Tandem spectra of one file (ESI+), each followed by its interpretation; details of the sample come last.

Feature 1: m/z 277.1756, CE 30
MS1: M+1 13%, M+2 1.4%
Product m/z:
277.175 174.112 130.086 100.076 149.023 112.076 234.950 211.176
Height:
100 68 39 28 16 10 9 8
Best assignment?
Tentative composition C12H25N2O5+. Confidence 0.81. Retention time: 2.3 min.
Peak assignments: m/z 100.076 C5H10NO+ (C7H15NO4 lost); m/z 112.076 C6H10NO+ (C6H15NO4 lost); m/z 130.086 C6H12NO2+ (C6H13NO3 lost); m/z 149.023 C8H5O3+ (C4H20N2O2 lost); m/z 174.112 C8H16NO3+ (C4H9NO2 lost); m/z 277.175 C12H25N2O5+ precursor

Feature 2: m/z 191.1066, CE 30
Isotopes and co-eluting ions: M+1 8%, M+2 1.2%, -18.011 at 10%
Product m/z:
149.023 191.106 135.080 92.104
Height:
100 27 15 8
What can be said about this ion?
The ion is C12H15O2+. This ion alone may not settle the call. Some main peaks are unassigned, so the spectrum may be mixed. Retention time: 2.2 min.

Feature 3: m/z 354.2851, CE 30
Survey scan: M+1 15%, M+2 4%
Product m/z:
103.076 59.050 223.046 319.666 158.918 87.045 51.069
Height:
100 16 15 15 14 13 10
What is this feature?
Tentative composition C17H40NO6+. This scan alone may not settle the call. Confidence 0.69. Retention time: 2.2 min.
Structure candidates for C17H36O6 [M+NH4]+, most likely first: CCCCCCOCCOCCOCCOCCOCCOC: 0.14; other: 0.86
Peak assignments: m/z 59.050 C3H7O+; m/z 87.045 C4H7O2+; m/z 103.076 C5H11O2+

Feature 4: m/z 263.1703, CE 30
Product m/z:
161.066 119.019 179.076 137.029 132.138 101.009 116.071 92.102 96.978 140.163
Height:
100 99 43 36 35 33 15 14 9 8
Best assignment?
No confident formula. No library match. The spectrum may be mixed. Retention time: 2.3 min.

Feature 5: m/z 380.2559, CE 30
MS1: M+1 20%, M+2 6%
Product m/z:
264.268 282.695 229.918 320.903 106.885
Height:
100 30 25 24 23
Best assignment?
Tentative composition C18H39NO5P+. Some main peaks are unassigned, so the spectrum may be mixed. Retention time: 2.2 min.

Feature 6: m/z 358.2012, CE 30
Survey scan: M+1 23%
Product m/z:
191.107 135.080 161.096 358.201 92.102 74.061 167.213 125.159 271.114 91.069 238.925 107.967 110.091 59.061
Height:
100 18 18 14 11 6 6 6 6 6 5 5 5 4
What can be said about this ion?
[M+NH4]+ of C21H24O4; best candidate, uncertain: Bisphenol A diglycidyl ether, CC(C)(c1ccc(OCC2CO2)cc1)c1ccc(OCC2CO2)cc1. Class: Benzene and substituted derivatives. This scan alone may not settle the call. Confidence 0.67. Retention time: 2.4 min.
Structure candidates for C21H24O4 [M+NH4]+, most likely first: Bisphenol A diglycidyl ether, CC(C)(c1ccc(OCC2CO2)cc1)c1ccc(OCC2CO2)cc1: 0.67; CC(C)(c1ccc(OCC2CO2)cc1)c1ccc(OC2COC2)cc1: 0.05; CC(C)(c1ccc(OCC2CO2)cc1)c1ccc(OC2CCO2)cc1: 0.03; CC1(Oc2ccc(C(C)(C)c3ccc(OC4(C)CO4)cc3)cc2)CO1: 0.03; other: 0.22
Peak assignments: m/z 135.080 C9H11O+; m/z 161.096 C11H13O+ (C10H15NO3 lost); m/z 191.107 C12H15O2+ (C9H13NO2 lost); m/z 358.201 C21H28NO4+ precursor

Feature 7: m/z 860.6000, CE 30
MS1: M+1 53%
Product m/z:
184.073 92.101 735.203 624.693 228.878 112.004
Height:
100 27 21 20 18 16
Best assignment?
Likely formula C46H86NO11P ([M+H]+, ion C46H87NO11P+). Confidence 0.74. Retention time: 2.2 min.
Structure candidates for C46H86NO11P [M+H]+, most likely first: CCCCCCCCCCCCCCCCCC(=O)OCC(COP(=O)([O-])OCC[N+](C)(C)C)OC(=O)CCCC=CCC1C(O)CC(O)C1C=CC(O)CCCCC: 0.14; other: 0.86
Peak assignments: m/z 112.004 C4H2NO3+; m/z 184.073 C5H15NO4P+

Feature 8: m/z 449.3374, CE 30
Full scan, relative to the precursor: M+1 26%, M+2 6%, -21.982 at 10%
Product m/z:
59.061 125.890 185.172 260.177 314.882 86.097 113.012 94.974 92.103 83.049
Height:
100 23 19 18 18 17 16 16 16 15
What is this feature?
Tentative composition C26H45N2O4+. Confidence 0.51. Retention time: 2.2 min.
Peak assignments: m/z 59.061 C2H7N2+; m/z 83.049 C5H7O+; m/z 86.097 C5H12N+; m/z 260.177 C17H24O2+•

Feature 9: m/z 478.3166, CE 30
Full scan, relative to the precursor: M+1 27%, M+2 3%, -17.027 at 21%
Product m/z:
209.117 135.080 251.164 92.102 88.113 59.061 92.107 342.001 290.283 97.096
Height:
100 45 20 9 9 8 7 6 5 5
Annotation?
Tentatively CC(C)OCC(O)COc1ccc(C(C)(C)c2ccc(OCC(O)COC(C)C)cc2)cc1 or a related isomer (C27H40O6, [M+NH4]+). Class: Benzene and substituted derivatives. Confidence 0.51. Retention time: 2.2 min.
Structure candidates for C27H40O6 [M+NH4]+, most likely first: CC(C)OCC(O)COc1ccc(C(C)(C)c2ccc(OCC(O)COC(C)C)cc2)cc1: 0.41; other: 0.59
Peak assignments: m/z 135.080 C9H11O+; m/z 209.117 C12H17O3+; m/z 251.164 C15H23O3+

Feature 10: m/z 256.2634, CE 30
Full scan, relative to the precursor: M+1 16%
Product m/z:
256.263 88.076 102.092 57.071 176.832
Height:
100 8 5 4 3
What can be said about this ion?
Likely formula C16H33NO ([M+H]+, ion C16H34NO+). Confidence 0.71. Retention time: 2.2 min.
Structure candidates for C16H33NO [M+H]+, most likely first: 4-Dodecylmorpholine, CCCCCCCCCCCCN1CCOCC1: 0.30; Palmitamide, CCCCCCCCCCCCCCCC(N)=O: 0.13; 4-(9,9-dimethyldecyl)morpholine, CC(C)(C)CCCCCCCCN1CCOCC1: 0.05; other: 0.52
Peak assignments: m/z 57.071 C4H9+ (C12H25NO lost); m/z 88.076 C4H10NO+ (C12H24 lost); m/z 102.092 C5H12NO+ (C11H22 lost); m/z 256.263 C16H34NO+ precursor

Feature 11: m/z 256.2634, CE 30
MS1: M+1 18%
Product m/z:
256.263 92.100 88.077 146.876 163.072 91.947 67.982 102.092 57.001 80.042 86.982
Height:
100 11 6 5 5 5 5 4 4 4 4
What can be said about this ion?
Tentative composition C16H34NO+. Retention time: 2.3 min.

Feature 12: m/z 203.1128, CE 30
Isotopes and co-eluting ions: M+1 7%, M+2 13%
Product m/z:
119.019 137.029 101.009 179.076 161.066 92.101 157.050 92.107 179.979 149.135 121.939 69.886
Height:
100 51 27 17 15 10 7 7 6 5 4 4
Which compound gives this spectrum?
Likely magnesium adduct ion: MgC8H19O4+. Confidence 0.80. Retention time: 2.3 min.

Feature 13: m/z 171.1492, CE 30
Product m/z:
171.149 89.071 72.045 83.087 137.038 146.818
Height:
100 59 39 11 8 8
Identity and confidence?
Likely formula C9H18N2O ([M+H]+, ion C9H19N2O+). Confidence 0.89. The spectrum may be mixed. Retention time: 2.2 min.
Structure candidates for C9H18N2O [M+H]+, most likely first: 3-Cyclohexyl-1,1-dimethylurea, CN(C)C(=O)NC1CCCCC1: 0.28; 3-(cyclohexylamino)propanamide, NC(=O)CCNC1CCCCC1: 0.03; other: 0.69
Peak assignments: m/z 72.045 C3H6NO+ (C6H13N lost); m/z 83.087 C6H11+ (C3H8N2O lost); m/z 89.071 C3H9N2O+ (C6H10 lost); m/z 171.149 C9H19N2O+ precursor

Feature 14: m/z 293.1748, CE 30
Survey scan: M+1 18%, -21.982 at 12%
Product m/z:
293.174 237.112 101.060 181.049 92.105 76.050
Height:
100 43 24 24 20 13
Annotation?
Tentative composition C17H25O4+. Confidence 0.89. Retention time: 2.3 min.
Structure candidates for C17H24O4 [M+H]+, most likely first: CCC(C)C(=O)c1c(OC)cc2c(c1O)CCC(C)(C)O2: 0.26; dibutyl 2-methylbenzene-1,4-dicarboxylate, CCCCOC(=O)c1ccc(C(=O)OCCCC)c(C)c1: 0.05; other: 0.69
Peak assignments: m/z 101.060 C5H9O2+ (C12H16O2 lost); m/z 237.112 C13H17O4+ (C4H8 lost); m/z 293.174 C17H25O4+ precursor

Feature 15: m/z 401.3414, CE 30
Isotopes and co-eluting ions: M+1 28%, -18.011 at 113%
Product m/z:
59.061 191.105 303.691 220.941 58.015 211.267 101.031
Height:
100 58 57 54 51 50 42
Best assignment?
The ion is C27H45O2+. This scan alone may not settle the call. Some main peaks are unassigned, so the spectrum may be mixed. Retention time: 2.2 min.

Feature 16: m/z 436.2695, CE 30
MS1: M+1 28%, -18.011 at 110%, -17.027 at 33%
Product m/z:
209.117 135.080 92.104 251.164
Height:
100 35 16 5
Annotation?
Likely CC(C)OCC(O)COc1ccc(C(C)(C)c2ccc(OCC(O)CO)cc2)cc1 (C24H34O6, [M+NH4]+). Class: Benzene and substituted derivatives. Confidence 0.78. Retention time: 2.2 min.
Structure candidates for C24H34O6 [M+NH4]+, most likely first: CC(C)OCC(O)COc1ccc(C(C)(C)c2ccc(OCC(O)CO)cc2)cc1: 0.78; other: 0.22
Peak assignments: m/z 135.080 C9H11O+; m/z 209.117 C12H17O3+

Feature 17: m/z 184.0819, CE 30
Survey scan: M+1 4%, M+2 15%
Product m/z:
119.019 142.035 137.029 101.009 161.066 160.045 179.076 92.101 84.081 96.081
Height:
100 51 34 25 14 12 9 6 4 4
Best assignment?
Likely magnesium adduct ion: MgC7H14NO3+. Confidence 0.67. Retention time: 2.3 min.

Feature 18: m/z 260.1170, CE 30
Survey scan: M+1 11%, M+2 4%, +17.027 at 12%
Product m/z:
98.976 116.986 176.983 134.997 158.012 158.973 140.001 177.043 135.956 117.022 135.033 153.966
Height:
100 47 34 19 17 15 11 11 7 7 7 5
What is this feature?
Likely calcium adduct ion: CaC10H22NO4+. Confidence 0.93. Retention time: 2.3 min.

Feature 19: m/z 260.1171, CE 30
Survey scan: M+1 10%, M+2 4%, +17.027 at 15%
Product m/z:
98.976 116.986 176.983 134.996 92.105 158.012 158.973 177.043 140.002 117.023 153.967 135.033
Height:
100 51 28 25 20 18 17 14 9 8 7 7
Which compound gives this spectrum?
Likely calcium adduct ion: CaC10H22NO4+. Confidence 0.93. Retention time: 2.1 min.

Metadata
Organism or sample type: Homo sapiens
MS platform: Thermo Q Exactive Orbitrap
Method: lipidomics, positive mode
Extract: MeOH:MeCN:H2O (5:3:2)
Material: cultured CD34+-derived reticulocytes
Dataset: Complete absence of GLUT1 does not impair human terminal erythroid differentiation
